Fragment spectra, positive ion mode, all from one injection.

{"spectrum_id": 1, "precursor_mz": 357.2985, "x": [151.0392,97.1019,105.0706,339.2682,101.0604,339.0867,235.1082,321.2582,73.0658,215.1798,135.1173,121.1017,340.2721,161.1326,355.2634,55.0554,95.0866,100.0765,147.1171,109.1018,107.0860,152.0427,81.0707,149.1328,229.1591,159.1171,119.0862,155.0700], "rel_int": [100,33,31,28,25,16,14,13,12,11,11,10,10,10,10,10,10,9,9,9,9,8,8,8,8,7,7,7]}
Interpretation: Tentative composition C21H41O4+. It comes off at 9.9 min.

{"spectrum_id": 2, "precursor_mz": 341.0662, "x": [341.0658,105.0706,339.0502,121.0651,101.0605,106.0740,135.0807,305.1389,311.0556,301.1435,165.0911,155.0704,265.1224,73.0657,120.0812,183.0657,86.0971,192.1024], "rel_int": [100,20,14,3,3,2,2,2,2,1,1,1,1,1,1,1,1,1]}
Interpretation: Low-mass fragments fit 120.0812 C8H10N+, 105.0706 C8H9+, 101.0605 C5H9O2+, 73.0657 C4H9O+. It comes off at 10.0 min.

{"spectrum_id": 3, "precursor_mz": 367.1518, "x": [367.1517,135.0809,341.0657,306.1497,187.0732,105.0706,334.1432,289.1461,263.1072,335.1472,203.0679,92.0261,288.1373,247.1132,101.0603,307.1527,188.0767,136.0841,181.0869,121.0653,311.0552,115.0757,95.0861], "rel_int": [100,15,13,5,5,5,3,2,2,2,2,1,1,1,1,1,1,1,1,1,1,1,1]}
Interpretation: Tentative composition C20H24NaO5+. (p = 0.64). It comes off at 9.9 min.
Assigned peaks: m/z 95.0861 C7H11+; m/z 101.0603 C5H9O2+; m/z 105.0706 C8H9+; m/z 115.0757 C6H11O2+; m/z 121.0653 C8H9O+; m/z 135.0809 C9H11O+; m/z 181.0869 C10H13O3+; m/z 187.0732 C10H12NaO2+; m/z 203.0679 C10H12NaO3+; m/z 247.1132 C18H15O+; m/z 263.1072 C18H15O2+; m/z 289.1461 C17H21O4+; m/z 367.1517 precursor

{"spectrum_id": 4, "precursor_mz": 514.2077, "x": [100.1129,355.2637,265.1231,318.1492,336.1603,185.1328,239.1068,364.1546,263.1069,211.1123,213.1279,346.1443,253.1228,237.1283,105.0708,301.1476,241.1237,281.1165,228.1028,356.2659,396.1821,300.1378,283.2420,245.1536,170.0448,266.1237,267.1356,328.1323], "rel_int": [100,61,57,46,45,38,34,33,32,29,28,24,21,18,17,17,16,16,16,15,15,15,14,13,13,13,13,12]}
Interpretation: Low-mass fragments fit 105.0708 C8H9+, 100.1129 C6H14N+. It comes off at 9.9 min.

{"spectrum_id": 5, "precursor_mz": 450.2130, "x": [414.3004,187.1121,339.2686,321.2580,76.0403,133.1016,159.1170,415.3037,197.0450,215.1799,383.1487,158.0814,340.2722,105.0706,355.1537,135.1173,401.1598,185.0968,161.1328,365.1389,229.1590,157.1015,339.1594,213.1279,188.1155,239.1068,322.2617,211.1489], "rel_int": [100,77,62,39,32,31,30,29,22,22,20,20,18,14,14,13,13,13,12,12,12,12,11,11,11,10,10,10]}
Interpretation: Tentative composition C23H32NO8+. A better scan would help confirm this. (p = 0.75). It comes off at 9.9 min.
Assigned peaks: m/z 105.0706 C8H9+; m/z 133.1016 C10H13+; m/z 135.1173 C10H15+; m/z 157.1015 C12H13+; m/z 158.0814 C7H12NO3+; m/z 159.1170 C12H15+; m/z 161.1328 C12H17+; m/z 185.0968 C13H13O+; m/z 187.1121 C13H15O+; m/z 197.0450 C9H9O5+; m/z 211.1489 C16H19+; m/z 213.1279 C15H17O+; m/z 215.1799 C16H23+; m/z 229.1590 C16H21O+; m/z 239.1068 C16H15O2+; m/z 339.1594 C21H23O4+; m/z 355.1537 C21H23O5+; m/z 365.1389 C22H21O5+; m/z 383.1487 C22H23O6+; m/z 401.1598 C22H25O7+

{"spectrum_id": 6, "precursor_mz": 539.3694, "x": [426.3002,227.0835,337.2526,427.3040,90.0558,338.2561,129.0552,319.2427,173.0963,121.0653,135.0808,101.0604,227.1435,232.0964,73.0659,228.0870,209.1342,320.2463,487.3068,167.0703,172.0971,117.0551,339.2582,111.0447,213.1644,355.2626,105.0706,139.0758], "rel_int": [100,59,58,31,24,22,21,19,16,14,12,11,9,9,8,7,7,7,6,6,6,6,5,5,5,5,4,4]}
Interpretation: C29H51N2O7+; most likely C29H47NO7 as [M+NH4]+. No structure assigned. (p = 0.85). It comes off at 9.9 min.
Assigned peaks: m/z 73.0659 C4H9O+; m/z 90.0558 C3H8NO2+; m/z 101.0604 C5H9O2+; m/z 105.0706 C8H9+; m/z 111.0447 C6H7O2+; m/z 117.0551 C5H9O3+; m/z 121.0653 C8H9O+; m/z 129.0552 C6H9O3+; m/z 135.0808 C9H11O+; m/z 139.0758 C8H11O2+; m/z 167.0703 C9H11O3+; m/z 172.0971 C8H14NO3+; m/z 173.0963 C12H13O+; m/z 209.1342 C16H17+; m/z 213.1644 C16H21+; m/z 227.0835 C13H11N2O2+; m/z 227.1435 C16H19O+; m/z 232.0964 C13H14NO3+; m/z 426.3002 C27H40NO3+

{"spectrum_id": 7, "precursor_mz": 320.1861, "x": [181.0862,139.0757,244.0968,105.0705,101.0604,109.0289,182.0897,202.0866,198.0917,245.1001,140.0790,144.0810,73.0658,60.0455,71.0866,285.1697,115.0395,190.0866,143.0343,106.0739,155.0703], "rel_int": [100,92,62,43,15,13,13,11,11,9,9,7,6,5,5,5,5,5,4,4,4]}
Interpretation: Tentative composition C18H26NO4+. Another ion of the same compound would help confirm this. (p = 0.62). It comes off at 10.0 min.
Assigned peaks: m/z 71.0866 C5H11+; m/z 73.0658 C4H9O+; m/z 101.0604 C5H9O2+; m/z 105.0705 C8H9+; m/z 109.0289 C6H5O2+; m/z 115.0395 C5H7O3+; m/z 139.0757 C8H11O2+; m/z 143.0343 C6H7O4+; m/z 155.0703 C8H11O3+; m/z 181.0862 C10H13O3+; m/z 190.0866 C11H12NO2+; m/z 202.0866 C12H12NO2+

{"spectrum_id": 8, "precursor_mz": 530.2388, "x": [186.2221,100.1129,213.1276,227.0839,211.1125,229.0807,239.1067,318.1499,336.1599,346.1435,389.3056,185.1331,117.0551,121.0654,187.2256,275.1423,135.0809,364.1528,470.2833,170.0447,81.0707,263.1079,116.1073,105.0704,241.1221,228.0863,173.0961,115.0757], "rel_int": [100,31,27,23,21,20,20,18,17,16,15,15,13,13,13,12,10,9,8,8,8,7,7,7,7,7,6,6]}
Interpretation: Low-mass fragments fit 121.0654 C8H9O+, 117.0551 C5H9O3+, 105.0704 C8H9+, 100.1129 C6H14N+, 81.0707 C6H9+. Formula candidates: C28H36NO9+ 0.41. It comes off at 9.9 min.

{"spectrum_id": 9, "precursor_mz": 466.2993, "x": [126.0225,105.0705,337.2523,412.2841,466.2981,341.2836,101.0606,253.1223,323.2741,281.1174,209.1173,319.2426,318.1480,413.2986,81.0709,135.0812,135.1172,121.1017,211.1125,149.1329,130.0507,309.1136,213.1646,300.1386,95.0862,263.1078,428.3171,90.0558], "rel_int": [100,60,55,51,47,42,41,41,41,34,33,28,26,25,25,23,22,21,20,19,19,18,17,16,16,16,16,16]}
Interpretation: [M+H-H2O]+ of C26H45NO5S; a weak lead is Taurolithocholic acid, CC(CCC(=O)NCCS(=O)(=O)O)C1CCC2C3CCC4CC(O)CCC4(C)C3CCC12C or something close to it. (p = 0.68). It comes off at 9.9 min.
Assigned peaks: m/z 81.0709 C6H9+; m/z 90.0558 C3H8NO2+; m/z 95.0862 C7H11+; m/z 101.0606 C5H9O2+; m/z 105.0705 C8H9+; m/z 121.1017 C9H13+; m/z 126.0225 C2H8NO3S+; m/z 130.0507 C5H8NO3+; m/z 135.0812 C9H11O+; m/z 135.1172 C10H15+; m/z 149.1329 C11H17+; m/z 209.1173 C12H17O3+; m/z 211.1125 C15H15O+; m/z 213.1646 C16H21+; m/z 253.1223 C17H17O2+; m/z 300.1386 C15H24O4S+•; m/z 319.2426 C24H31+; m/z 323.2741 C24H35+; m/z 337.2523 C24H33O+; m/z 341.2836 C24H37O+; m/z 412.2841 C26H38NO3+; m/z 466.2981 precursor

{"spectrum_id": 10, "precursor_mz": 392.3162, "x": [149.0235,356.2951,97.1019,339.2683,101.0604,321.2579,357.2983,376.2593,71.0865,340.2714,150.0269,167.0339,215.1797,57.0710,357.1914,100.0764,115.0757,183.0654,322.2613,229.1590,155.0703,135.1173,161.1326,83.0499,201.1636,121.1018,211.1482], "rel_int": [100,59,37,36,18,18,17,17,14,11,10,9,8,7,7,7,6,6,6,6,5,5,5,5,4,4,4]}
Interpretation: Losses from the precursor: 2 H2O to 356.2951. Low-mass fragments fit 101.0604 C5H9O2+, 100.0764 C5H10NO+, 97.1019 C7H13+, 71.0865 C5H11+, 57.0710 C4H9+. It comes off at 9.8 min.

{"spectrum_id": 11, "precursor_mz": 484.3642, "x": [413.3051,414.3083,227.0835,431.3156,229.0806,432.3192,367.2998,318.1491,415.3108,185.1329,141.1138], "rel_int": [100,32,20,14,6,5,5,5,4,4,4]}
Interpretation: [M+NH4]+ of C27H46O6; a weak lead is CC(CCCC(C)(O)C(=O)O)C1CCC2C3C(O)CC4CC(O)CCC4(C)C3CC(O)C12C or something close to it. Likely class: Steroids and steroid derivatives. (p = 0.50). It comes off at 9.9 min.
Assigned peaks: m/z 185.1329 C14H17+; m/z 367.2998 C26H39O+; m/z 413.3051 C27H41O3+; m/z 431.3156 C27H43O4+

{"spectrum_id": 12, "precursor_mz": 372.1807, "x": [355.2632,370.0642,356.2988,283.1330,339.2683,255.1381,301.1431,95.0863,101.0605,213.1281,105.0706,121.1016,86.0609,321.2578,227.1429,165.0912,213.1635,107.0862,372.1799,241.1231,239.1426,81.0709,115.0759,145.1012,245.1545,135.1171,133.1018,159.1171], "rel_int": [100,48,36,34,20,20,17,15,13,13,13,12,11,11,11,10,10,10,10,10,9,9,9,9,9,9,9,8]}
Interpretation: Tentative composition C21H26NO5+. It comes off at 9.8 min.

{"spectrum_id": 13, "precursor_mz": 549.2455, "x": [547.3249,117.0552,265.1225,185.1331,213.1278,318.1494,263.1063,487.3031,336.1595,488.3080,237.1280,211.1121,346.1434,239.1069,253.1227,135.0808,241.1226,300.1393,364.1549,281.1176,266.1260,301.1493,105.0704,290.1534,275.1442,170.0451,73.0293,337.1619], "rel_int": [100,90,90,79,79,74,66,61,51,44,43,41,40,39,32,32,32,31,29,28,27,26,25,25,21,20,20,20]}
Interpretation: Low-mass fragments fit 117.0552 C5H9O3+, 105.0704 C8H9+, 73.0293 C3H5O2+. It comes off at 9.9 min.

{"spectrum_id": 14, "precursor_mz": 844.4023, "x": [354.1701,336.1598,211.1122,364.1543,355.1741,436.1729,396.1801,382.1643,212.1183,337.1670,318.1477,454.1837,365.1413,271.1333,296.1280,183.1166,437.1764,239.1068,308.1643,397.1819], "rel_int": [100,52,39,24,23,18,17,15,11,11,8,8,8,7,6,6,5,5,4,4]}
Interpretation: Tentative composition C46H58N3O12+. Another ion of the same compound would help confirm this. (p = 0.54). It comes off at 9.8 min.
Assigned peaks: m/z 183.1166 C14H15+; m/z 211.1122 C15H15O+; m/z 239.1068 C16H15O2+; m/z 271.1333 C17H19O3+; m/z 296.1280 C18H18NO3+; m/z 308.1643 C20H22NO2+; m/z 336.1598 C21H22NO3+; m/z 337.1670 C18H25O6+; m/z 354.1701 C21H24NO4+; m/z 364.1543 C22H22NO4+

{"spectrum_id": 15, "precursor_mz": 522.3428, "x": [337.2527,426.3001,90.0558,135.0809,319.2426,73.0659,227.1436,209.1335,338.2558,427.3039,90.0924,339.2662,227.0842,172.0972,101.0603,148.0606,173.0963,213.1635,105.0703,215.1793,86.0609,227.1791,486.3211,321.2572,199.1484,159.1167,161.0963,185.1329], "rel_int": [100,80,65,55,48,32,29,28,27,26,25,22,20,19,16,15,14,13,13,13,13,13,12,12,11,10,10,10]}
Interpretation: C29H48NO7+; most likely C29H47NO7 as [M+H]+. No structure assigned. Likely class: Steroids and steroid derivatives. (p = 0.93). It comes off at 9.9 min.
Assigned peaks: m/z 73.0659 C4H9O+; m/z 86.0609 C4H8NO+; m/z 90.0558 C3H8NO2+; m/z 90.0924 C4H12NO+; m/z 101.0603 C5H9O2+; m/z 105.0703 C8H9+; m/z 135.0809 C9H11O+; m/z 148.0606 C5H10NO4+; m/z 159.1167 C12H15+; m/z 161.0963 C11H13O+; m/z 172.0972 C8H14NO3+; m/z 173.0963 C12H13O+; m/z 185.1329 C14H17+; m/z 199.1484 C15H19+; m/z 209.1335 C16H17+; m/z 213.1635 C16H21+; m/z 215.1793 C16H23+; m/z 227.1436 C16H19O+; m/z 227.1791 C17H23+; m/z 426.3001 C27H40NO3+; m/z 486.3211 C29H44NO5+

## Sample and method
Sample origin: Fusarium fujikuroi
Acquired on: Q Exactive
Sample: treatment: unconditioned medium control; material: culture extract; medium: low-nitrogen ICI medium (6 mM NH4NO3)
Dataset: Fusarium
Repository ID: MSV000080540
